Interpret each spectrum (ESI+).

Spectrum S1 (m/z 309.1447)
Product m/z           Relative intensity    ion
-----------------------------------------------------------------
309.1453              999                   precursor
120.0811              304                   C8H10N+ (C7H11NO5 lost)
291.1344              297                   C15H19N2O4+ (H2O lost)
291.0982              119
292.1190              114                   C15H18NO5+ (NH3 lost)
277.1189              92                    C14H17N2O4+ (CH4O lost)
273.1234              78                    C15H17N2O3+ (2 H2O lost)
246.1120              67
124.0760              67                    C7H10NO+ (C8H11NO4 lost)
274.1073              66                    C15H16NO4+ (H2O + NH3 lost)
161.0930              65                    C6H13N2O3+ (C9H8O2 lost)
162.0764              64                    C6H12NO4+ (C9H9NO lost)
263.1388              63
144.0655              62                    C6H10NO3+ (C9H11NO2 lost)
247.1441              59                    C14H19N2O2+ (CH2O3 lost)
264.1241              59                    C14H18NO4+ (CH3NO lost)
218.1181              58                    C13H16NO2+ (C2H5NO3 lost)
249.1237              56                    C13H17N2O3+ (C2H4O2 lost)
292.0825              51
190.0858              50
259.1079              48                    C14H15N2O3+ (CH6O2 lost)
84.0815               48                    C5H10N+
Result: Likely formula C15H20N2O5 ([M+H]+, ion C15H21N2O5+). Confidence 0.79. tR 3.3 min.

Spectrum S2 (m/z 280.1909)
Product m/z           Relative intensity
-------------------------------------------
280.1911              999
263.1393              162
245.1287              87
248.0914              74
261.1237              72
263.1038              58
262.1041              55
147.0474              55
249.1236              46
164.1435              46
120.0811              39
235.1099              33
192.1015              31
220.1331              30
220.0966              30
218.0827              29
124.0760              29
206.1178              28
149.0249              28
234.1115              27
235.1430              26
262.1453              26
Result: Ion formula probably C16H26NO3+. The call may need more than this one scan. tR 3.3 min.

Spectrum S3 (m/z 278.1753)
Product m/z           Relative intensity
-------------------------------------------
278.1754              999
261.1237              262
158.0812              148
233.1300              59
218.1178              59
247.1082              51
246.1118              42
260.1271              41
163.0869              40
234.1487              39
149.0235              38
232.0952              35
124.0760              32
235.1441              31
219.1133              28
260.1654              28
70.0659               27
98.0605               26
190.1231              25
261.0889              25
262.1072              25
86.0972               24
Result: Ion formula probably C16H24NO3+. tR 3.3 min.

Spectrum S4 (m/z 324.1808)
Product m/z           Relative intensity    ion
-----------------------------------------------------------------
324.1805              999                   precursor
136.0757              302                   C8H10NO+ (C9H16O4 lost)
307.1287              174
278.1393              155                   C15H20NO4+ (C2H6O lost)
153.1022              152
218.1176              112                   C13H16NO2+ (C4H10O3 lost)
124.0760              98                    C7H10NO+
305.1132              71
279.1343              71
287.1025              67
250.1440              57                    C14H20NO3+ (C3H6O2 lost)
307.1670              55
306.1404              54
305.1498              53
293.1151              52
288.1056              50
262.1051              45
190.1232              43                    C12H16NO+ (C5H10O4 lost)
155.0703              42                    C8H11O3+ (C9H15NO2 lost)
306.0978              42
190.0865              41                    C11H12NO2+ (C6H14O3 lost)
278.1035              40
Result: Likely formula C17H25NO5 ([M+H]+, ion C17H26NO5+). Likely class: Carboxylic acids and derivatives. A better scan would help confirm this. Confidence 0.77. tR 3.3 min.

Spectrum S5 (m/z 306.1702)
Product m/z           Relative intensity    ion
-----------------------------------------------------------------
306.1701              999                   precursor
289.1184              104
261.1259              42
259.1443              37
289.1556              34
287.1397              28
71.0500               27                    C4H7O+
245.1290              27
288.1265              26
136.0759              26                    C8H10NO+ (C9H14O3 lost)
288.1601              25                    C17H22NO3+ (H2O lost)
74.0609               24                    C3H8NO+
275.1028              24
290.1029              23
111.0443              23                    C6H7O2+ (C11H17NO2 lost)
263.1389              21
278.1382              21
288.0958              21
84.0451               19                    C4H6NO+
99.0446               19                    C5H7O2+
173.0961              19                    C12H13O+ (C5H11NO3 lost)
83.0501               18                    C5H7O+
Result: Ion formula probably C17H24NO4+. A better scan would help confirm this. Confidence 0.80. tR 3.3 min.

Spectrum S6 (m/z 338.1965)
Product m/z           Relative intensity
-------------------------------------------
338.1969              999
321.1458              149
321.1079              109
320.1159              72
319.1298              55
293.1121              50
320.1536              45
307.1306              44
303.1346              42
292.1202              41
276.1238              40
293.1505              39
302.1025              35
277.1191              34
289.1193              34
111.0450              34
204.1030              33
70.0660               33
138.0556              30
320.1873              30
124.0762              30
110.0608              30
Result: Ion formula probably C18H28NO5+. This ion alone may not settle the call. tR 3.3 min.

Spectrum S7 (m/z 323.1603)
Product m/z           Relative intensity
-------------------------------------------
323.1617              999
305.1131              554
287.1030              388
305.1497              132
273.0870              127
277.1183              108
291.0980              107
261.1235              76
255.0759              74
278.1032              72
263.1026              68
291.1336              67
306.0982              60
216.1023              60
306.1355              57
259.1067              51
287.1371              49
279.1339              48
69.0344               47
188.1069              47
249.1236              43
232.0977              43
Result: Ion formula probably C16H23N2O5+. A better scan would help confirm this. tR 3.3 min.

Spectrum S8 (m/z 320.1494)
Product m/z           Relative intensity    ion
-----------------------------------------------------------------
320.1497              999                   precursor
230.1540              393                   C15H20NO+ (C2H2O4 lost)
303.1341              171
258.1487              169                   C16H20NO2+ (CH2O3 lost)
289.1179              135
276.1597              64                    C16H22NO3+ (CO2 lost)
303.0972              63
98.0605               50                    C5H8NO+
202.1227              46                    C13H16NO+ (C4H6O4 lost)
229.0988              45
275.1376              39
302.1420              38
116.0713              37                    C5H10NO2+
231.1567              37
84.0451               37                    C4H6NO+
240.1389              35                    C16H18NO+ (CH4O4 lost)
86.0970               35                    C5H12N+
261.1235              34
301.1173              32
259.1486              26
275.1007              24
277.1180              24
Result: Ion formula probably C17H22NO5+. A better scan would help confirm this. Confidence 0.69. tR 3.3 min.

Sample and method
Listed for the study as a whole: Synechococcus, environmental samples
Acquired on: Q Exactive
Method: Pos mode, MS2
Dataset: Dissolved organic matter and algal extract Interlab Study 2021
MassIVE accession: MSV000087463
